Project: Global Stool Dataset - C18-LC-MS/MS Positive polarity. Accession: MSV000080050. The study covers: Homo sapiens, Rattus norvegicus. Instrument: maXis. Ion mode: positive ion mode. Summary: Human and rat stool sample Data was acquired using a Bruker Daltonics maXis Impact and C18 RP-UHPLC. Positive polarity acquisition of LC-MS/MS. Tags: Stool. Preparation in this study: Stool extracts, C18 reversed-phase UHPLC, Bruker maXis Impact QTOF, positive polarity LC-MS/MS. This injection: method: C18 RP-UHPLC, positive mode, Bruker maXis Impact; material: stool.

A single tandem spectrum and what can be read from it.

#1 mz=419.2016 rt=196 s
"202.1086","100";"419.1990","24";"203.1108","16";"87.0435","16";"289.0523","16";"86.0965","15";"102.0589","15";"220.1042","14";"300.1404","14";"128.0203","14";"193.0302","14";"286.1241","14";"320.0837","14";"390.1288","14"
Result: Fragments with one fitting formula: 87.0435 C4H7O2+, 86.0965 C5H12N+.
